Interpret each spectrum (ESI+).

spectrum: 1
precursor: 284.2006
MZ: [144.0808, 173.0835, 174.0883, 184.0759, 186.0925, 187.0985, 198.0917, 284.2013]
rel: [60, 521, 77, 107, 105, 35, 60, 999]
annotation: ["C10H10N+ loss of C9H16O", "C11H11NO+•", null, "C12H10NO+ loss of C7H16", null, null, "C13H12NO+ loss of C6H14", "precursor"]
Result: Tentatively 3-methyl-2-[(E)-non-2-enyl]-1H-quinolin-4-one, CCCCCCC=CCc1[nH]c2ccccc2c(=O)c1C (C19H25NO, [M+H]+). Class: Quinolines and derivatives. Retention time: 14.4 min.
Possible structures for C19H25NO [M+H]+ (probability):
- 3-methyl-2-[(E)-non-2-enyl]-1H-quinolin-4-one, CCCCCCC=CCc1[nH]c2ccccc2c(=O)c1C (62%)
- 2-methyl-3-[(Z)-non-2-enyl]-1H-quinolin-4-one, CCCCCCC=CCc1c(C)[nH]c2ccccc2c1=O (6%)
- something else (32%)

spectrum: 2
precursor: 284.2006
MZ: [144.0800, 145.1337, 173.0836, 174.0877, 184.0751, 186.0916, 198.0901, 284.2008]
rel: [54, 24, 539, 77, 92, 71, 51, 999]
annotation: ["C10H10N+ loss of C9H16O", null, "C11H11NO+•", null, "C12H10NO+ loss of C7H16", "C12H12NO+ loss of C7H14", "C13H12NO+ loss of C6H14", "precursor"]
Result: Tentatively 3-methyl-2-[(E)-non-2-enyl]-1H-quinolin-4-one, CCCCCCC=CCc1[nH]c2ccccc2c(=O)c1C (C19H25NO, [M+H]+). Class: Quinolines and derivatives. Retention time: 14.4 min.
Possible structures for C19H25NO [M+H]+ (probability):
- 3-methyl-2-[(E)-non-2-enyl]-1H-quinolin-4-one, CCCCCCC=CCc1[nH]c2ccccc2c(=O)c1C (61%)
- 2-methyl-3-[(Z)-non-2-enyl]-1H-quinolin-4-one, CCCCCCC=CCc1c(C)[nH]c2ccccc2c1=O (6%)
- something else (33%)

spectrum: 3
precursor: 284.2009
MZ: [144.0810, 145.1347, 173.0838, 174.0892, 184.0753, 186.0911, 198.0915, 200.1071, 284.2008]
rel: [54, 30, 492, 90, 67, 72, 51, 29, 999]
annotation: ["C10H10N+ loss of C9H16O", null, "C11H11NO+•", null, "C12H10NO+ loss of C7H16", "C12H12NO+ loss of C7H14", "C13H12NO+ loss of C6H14", "C13H14NO+ loss of C6H12", "precursor"]
Result: Tentatively 3-methyl-2-[(E)-non-2-enyl]-1H-quinolin-4-one, CCCCCCC=CCc1[nH]c2ccccc2c(=O)c1C (C19H25NO, [M+H]+). Class: Quinolines and derivatives. Retention time: 14.4 min.
Possible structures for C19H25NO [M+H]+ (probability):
- 3-methyl-2-[(E)-non-2-enyl]-1H-quinolin-4-one, CCCCCCC=CCc1[nH]c2ccccc2c(=O)c1C (61%)
- 2-methyl-3-[(Z)-non-2-enyl]-1H-quinolin-4-one, CCCCCCC=CCc1c(C)[nH]c2ccccc2c1=O (6%)
- something else (33%)

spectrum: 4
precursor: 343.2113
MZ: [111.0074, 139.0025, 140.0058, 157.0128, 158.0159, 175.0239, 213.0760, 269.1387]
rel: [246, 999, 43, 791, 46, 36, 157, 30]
annotation: ["C5H3O3+", null, null, "C6H5O5+ loss of C12H26O", null, null, "C10H13O5+ loss of C8H18O", null]
Result: Tentatively tributyl (Z)-prop-1-ene-1,2,3-tricarboxylate, CCCCOC(=O)C=C(CC(=O)OCCCC)C(=O)OCCCC or a related isomer (C18H30O6, [M+H]+). Class: Carboxylic acids and derivatives. Retention time: 14.4 min.

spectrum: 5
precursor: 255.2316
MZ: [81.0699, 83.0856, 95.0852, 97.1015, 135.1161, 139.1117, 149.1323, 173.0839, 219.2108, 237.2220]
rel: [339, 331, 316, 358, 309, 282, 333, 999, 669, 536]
annotation: ["C6H9+ loss of C10H22O2", "C6H11+ loss of C10H20O2", "C7H11+ loss of C9H20O2", "C7H13+ loss of C9H18O2", "C10H15+ loss of C6H16O2", "C9H15O+ loss of C7H16O", null, null, "C16H27+ loss of 2 H2O", "C16H29O+ loss of H2O"]
Result: Composition C16H31O2+; not identified further. Retention time: 14.6 min.
Possible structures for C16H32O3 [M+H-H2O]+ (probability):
- 16-hydroxypalmitic acid, O=C(O)CCCCCCCCCCCCCCCO (15%)
- something else (85%)

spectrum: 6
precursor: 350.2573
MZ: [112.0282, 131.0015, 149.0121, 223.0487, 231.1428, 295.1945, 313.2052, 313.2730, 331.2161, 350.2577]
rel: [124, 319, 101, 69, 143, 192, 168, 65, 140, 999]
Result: Unassigned. Retention time: 14.6 min.

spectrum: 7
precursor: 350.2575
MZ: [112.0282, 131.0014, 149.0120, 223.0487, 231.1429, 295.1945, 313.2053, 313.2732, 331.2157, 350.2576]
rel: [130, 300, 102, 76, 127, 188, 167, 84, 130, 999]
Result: No annotation. Retention time: 14.7 min.

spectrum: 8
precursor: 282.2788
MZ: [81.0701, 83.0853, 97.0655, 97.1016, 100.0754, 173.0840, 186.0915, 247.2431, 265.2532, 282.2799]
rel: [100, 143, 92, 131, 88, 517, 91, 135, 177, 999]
annotation: ["C6H9+", "C6H11+ loss of C12H25NO", "C6H9O+ loss of C12H27N", "C7H13+ loss of C11H23NO", "C5H10NO+ loss of C13H26", null, null, "C18H31+ loss of H2O + NH3", "C18H33O+ loss of NH3", "precursor"]
Result: Composition C18H36NO+; not identified further. Retention time: 14.7 min.

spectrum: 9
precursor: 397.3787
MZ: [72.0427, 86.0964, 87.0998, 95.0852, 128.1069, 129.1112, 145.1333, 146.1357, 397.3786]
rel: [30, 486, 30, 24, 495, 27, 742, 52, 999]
annotation: [null, "C5H12N+", null, null, "C7H14NO+", null, "C7H17N2O+", null, "precursor"]
Result: Ion C24H49N2O2+, likely [M+H]+ of C24H48N2O2; structure open. Retention time: 14.8 min.
Possible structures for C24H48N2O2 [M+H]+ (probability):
- CCCCCCCCCCCCCCCCC(=O)NCCCCCNC(C)=O (in silico) (12%)
- something else (88%)

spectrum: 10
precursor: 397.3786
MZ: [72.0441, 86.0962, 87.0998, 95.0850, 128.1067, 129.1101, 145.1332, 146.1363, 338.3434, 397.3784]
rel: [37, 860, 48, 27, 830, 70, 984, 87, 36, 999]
annotation: [null, "C5H12N+", null, null, "C7H14NO+", null, "C7H17N2O+", null, null, "precursor"]
Result: Ion C24H49N2O2+, likely [M+H]+ of C24H48N2O2; structure open. Retention time: 14.8 min.
Possible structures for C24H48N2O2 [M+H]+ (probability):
- CCCCCCCCCCCCCCCCC(=O)NCCCCCNC(C)=O (in silico) (12%)
- something else (88%)

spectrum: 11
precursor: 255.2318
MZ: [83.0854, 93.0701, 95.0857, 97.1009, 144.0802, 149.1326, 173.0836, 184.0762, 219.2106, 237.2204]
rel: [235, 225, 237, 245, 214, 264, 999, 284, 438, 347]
annotation: ["C6H11+ loss of C10H20O2", "C7H9+ loss of C9H22O2", "C7H11+ loss of C9H20O2", "C7H13+ loss of C9H18O2", null, null, null, null, "C16H27+ loss of 2 H2O", "C16H29O+ loss of H2O"]
Result: Tentative composition C16H31O2+. Retention time: 14.8 min.

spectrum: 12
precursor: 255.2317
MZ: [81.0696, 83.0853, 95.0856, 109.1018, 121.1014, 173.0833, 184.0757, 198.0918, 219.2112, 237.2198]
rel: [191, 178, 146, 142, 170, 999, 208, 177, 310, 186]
annotation: ["C6H9+ loss of C10H22O2", "C6H11+ loss of C10H20O2", "C7H11+ loss of C9H20O2", "C8H13+ loss of C8H18O2", "C9H13+ loss of C7H18O2", null, null, null, "C16H27+ loss of 2 H2O", "C16H29O+ loss of H2O"]
Result: Tentative composition C16H31O2+. Retention time: 14.8 min.

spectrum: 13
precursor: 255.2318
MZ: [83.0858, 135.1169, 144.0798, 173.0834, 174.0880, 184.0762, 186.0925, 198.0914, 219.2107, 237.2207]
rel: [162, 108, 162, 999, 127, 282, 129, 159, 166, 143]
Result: Ion C16H31O2+, likely [M+H]+ of C16H30O2; structure open. Some main peaks are unassigned, so the spectrum may be mixed. Retention time: 14.9 min.

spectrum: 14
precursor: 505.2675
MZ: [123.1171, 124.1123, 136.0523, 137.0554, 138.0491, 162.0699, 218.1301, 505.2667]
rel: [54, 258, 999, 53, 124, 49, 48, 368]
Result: By mass alone: 124.1123 C8H14N+, 123.1171 C9H15+. Retention time: 14.9 min.

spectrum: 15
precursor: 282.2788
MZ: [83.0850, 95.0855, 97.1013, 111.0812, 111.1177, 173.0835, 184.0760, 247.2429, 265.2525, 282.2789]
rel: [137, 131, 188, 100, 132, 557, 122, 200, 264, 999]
annotation: ["C6H11+ loss of C12H25NO", "C7H11+ loss of C11H25NO", "C7H13+ loss of C11H23NO", "C7H11O+ loss of C11H25N", "C8H15+ loss of C10H21NO", null, null, "C18H31+ loss of H2O + NH3", "C18H33O+ loss of NH3", "precursor"]
Result: Composition C18H36NO+; not identified further. Retention time: 15.0 min.

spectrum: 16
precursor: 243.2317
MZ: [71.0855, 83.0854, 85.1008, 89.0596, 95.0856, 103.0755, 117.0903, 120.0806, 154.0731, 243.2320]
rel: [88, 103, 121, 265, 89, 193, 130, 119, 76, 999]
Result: By mass alone: 103.0755 C5H11O2+, 89.0596 C4H9O2+, 85.1008 C6H13+, 83.0854 C6H11+, 71.0855 C5H11+. Often a marker: 89.0596 (polyethylene glycol unit); isomers are possible. Retention time: 15.0 min.

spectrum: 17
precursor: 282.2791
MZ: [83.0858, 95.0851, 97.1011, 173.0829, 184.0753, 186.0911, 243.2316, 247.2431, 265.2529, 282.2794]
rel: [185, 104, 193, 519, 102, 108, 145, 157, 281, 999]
annotation: ["C6H11+ loss of C12H25NO", "C7H11+ loss of C11H25NO", "C7H13+ loss of C11H23NO", null, null, null, null, "C18H31+ loss of H2O + NH3", "C18H33O+ loss of NH3", "precursor"]
Result: Composition C18H36NO+; not identified further. Retention time: 15.0 min.

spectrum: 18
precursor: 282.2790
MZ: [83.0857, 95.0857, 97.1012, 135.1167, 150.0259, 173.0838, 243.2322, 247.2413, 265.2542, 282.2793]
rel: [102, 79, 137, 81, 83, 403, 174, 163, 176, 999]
annotation: ["C6H11+ loss of C12H25NO", "C7H11+ loss of C11H25NO", "C7H13+ loss of C11H23NO", "C10H15+ loss of C8H21NO", null, null, null, "C18H31+ loss of H2O + NH3", null, "precursor"]
Result: Composition C18H36NO+; not identified further. Retention time: 15.0 min.

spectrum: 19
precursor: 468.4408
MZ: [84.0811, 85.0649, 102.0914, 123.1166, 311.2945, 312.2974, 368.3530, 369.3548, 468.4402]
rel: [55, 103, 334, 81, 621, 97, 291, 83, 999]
annotation: ["C5H10N+", "C5H9O+", "C5H12NO+", "C9H15+", "C20H39O2+ loss of C9H19NO", null, "C23H46NO2+ loss of C6H12O", null, "precursor"]
Result: Tentatively CCCCCCCCCCCCCCCCCC(=O)OCCN1C(C)(C)CC(O)CC1(C)C or a related isomer (C29H57NO3, [M+H]+). Class: Fatty Acyls. Retention time: 15.1 min.
Possible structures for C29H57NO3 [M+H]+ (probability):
- CCCCCCCCCCCCCCCCCC(=O)OCCN1C(C)(C)CC(O)CC1(C)C (60%)
- something else (40%)

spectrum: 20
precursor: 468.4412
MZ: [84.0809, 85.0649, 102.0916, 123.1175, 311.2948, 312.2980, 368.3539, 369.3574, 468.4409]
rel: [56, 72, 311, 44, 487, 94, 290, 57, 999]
annotation: ["C5H10N+", "C5H9O+", "C5H12NO+", "C9H15+", "C20H39O2+ loss of C9H19NO", null, "C23H46NO2+ loss of C6H12O", null, "precursor"]
Result: Tentatively CCCCCCCCCCCCCCCCCC(=O)OCCN1C(C)(C)CC(O)CC1(C)C or a related isomer (C29H57NO3, [M+H]+). Class: Fatty Acyls. Retention time: 15.1 min.
Possible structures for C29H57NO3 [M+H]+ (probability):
- CCCCCCCCCCCCCCCCCC(=O)OCCN1C(C)(C)CC(O)CC1(C)C (60%)
- something else (40%)

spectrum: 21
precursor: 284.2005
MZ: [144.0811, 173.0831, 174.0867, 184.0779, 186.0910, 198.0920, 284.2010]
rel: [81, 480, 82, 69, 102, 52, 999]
annotation: ["C10H10N+ loss of C9H16O", "C11H11NO+•", null, null, "C12H12NO+ loss of C7H14", "C13H12NO+ loss of C6H14", "precursor"]
Result: Tentatively 3-methyl-2-[(E)-non-2-enyl]-1H-quinolin-4-one, CCCCCCC=CCc1[nH]c2ccccc2c(=O)c1C (C19H25NO, [M+H]+). Class: Quinolines and derivatives. Retention time: 15.3 min.
Possible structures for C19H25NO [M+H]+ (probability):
- 3-methyl-2-[(E)-non-2-enyl]-1H-quinolin-4-one, CCCCCCC=CCc1[nH]c2ccccc2c(=O)c1C (61%)
- 2-methyl-3-[(Z)-non-2-enyl]-1H-quinolin-4-one, CCCCCCC=CCc1c(C)[nH]c2ccccc2c1=O (6%)
- something else (33%)

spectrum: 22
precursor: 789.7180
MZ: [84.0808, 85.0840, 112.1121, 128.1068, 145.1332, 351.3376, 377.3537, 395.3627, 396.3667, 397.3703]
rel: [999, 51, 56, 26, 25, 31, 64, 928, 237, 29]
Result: The ion at 395.3627 would be the monomer if this is a proton-bound dimer. By mass alone: 112.1121 C7H14N+, 84.0808 C5H10N+. Often a marker: 84.0808 (lysine or pipecolate immonium); isomers are possible. Retention time: 15.6 min.

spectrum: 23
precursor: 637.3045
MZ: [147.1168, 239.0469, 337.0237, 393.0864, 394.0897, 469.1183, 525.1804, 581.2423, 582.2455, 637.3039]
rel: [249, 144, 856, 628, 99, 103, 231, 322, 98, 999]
annotation: ["C11H15+", "C11H12O4P+", "C11H15O8P2+", "C15H23O8P2+", null, "C21H27O8P2+ loss of C12H24", "C25H35O8P2+ loss of C8H16", "C29H43O8P2+ loss of C4H8", null, "precursor"]
Result: Tentative composition C33H51O8P2+. Retention time: 15.7 min.
Possible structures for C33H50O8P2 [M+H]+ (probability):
- CC(C)(C)c1ccc(OP2(=O)OCC3(CO2)COP(=O)(Oc2ccc(C(C)(C)C)cc2C(C)(C)C)OC3)c(C(C)(C)C)c1 (47%)
- something else (53%)

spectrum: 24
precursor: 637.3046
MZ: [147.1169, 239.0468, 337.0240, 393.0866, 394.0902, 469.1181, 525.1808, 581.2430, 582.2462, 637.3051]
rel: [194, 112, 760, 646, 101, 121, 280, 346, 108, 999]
annotation: ["C11H15+", "C11H12O4P+", null, "C15H23O8P2+", null, "C21H27O8P2+ loss of C12H24", "C25H35O8P2+ loss of C8H16", "C29H43O8P2+ loss of C4H8", null, "precursor"]
Result: Tentative composition C33H51O8P2+. Retention time: 15.7 min.
Possible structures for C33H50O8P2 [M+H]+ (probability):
- CC(C)(C)c1ccc(OP2(=O)OCC3(CO2)COP(=O)(Oc2ccc(C(C)(C)C)cc2C(C)(C)C)OC3)c(C(C)(C)C)c1 (47%)
- something else (53%)

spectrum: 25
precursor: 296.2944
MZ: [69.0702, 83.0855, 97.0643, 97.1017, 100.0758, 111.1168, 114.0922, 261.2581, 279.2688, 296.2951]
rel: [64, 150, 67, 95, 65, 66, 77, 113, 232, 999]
annotation: ["C5H9+", "C6H11+", "C6H9O+ loss of C13H29N", "C7H13+ loss of C12H25NO", "C5H10NO+ loss of C14H28", "C8H15+ loss of C11H23NO", "C6H12NO+ loss of C13H26", "C19H33+ loss of H2O + NH3", "C19H35O+ loss of NH3", "precursor"]
Result: A weak lead: FA 19:1 amide, C19H37NO, [M+H]+. Retention time: 15.7 min.

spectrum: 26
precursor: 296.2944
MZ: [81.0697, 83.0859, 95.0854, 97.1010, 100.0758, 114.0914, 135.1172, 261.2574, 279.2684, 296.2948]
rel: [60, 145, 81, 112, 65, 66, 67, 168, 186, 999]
annotation: ["C6H9+", "C6H11+", "C7H11+", "C7H13+ loss of C12H25NO", "C5H10NO+ loss of C14H28", "C6H12NO+ loss of C13H26", "C10H15+ loss of C9H23NO", "C19H33+ loss of H2O + NH3", "C19H35O+ loss of NH3", "precursor"]
Result: A weak lead: FA 19:1 amide, C19H37NO, [M+H]+. Retention time: 15.7 min.

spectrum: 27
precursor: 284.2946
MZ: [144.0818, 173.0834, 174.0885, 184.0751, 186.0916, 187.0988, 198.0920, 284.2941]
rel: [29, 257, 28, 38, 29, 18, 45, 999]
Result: Composition C18H38NO+; not identified further. A better scan would help confirm this. Retention time: 15.9 min.

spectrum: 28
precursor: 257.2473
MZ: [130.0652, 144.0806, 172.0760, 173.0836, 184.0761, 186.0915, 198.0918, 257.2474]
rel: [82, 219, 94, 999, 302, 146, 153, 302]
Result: No confident match or formula. Retention time: 16.0 min.

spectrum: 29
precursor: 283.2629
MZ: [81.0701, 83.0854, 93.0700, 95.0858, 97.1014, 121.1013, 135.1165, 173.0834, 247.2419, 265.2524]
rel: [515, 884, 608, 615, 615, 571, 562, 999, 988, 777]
annotation: ["C6H9+", "C6H11+", "C7H9+ loss of C11H26O2", "C7H11+ loss of C11H24O2", "C7H13+ loss of C11H22O2", "C9H13+ loss of C9H22O2", "C10H15+ loss of C8H20O2", null, "C18H31+ loss of 2 H2O", "C18H33O+ loss of H2O"]
Result: Ion C18H35O2+, likely [M+H]+ of C18H34O2; structure open. Retention time: 16.0 min.

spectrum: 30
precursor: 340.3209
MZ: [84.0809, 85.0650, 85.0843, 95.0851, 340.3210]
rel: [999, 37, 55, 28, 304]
annotation: ["C5H10N+", null, null, null, "precursor"]
Result: Ion C21H42NO2+, likely [M+H]+ of C21H41NO2; structure open. Retention time: 16.1 min.
Possible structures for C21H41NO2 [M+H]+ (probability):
- N-(4-oxopentyl)hexadecanamide, CCCCCCCCCCCCCCCC(=O)NCCCC(C)=O (44%)
- something else (56%)

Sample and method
Source: Burkholderia
MS platform: impact
Sample: extract: ethyl acetate; medium: LB; time: 48 h
Dataset: Burkholderia trimethoprim LB
Tags: Burkholderia, Trimethoprim
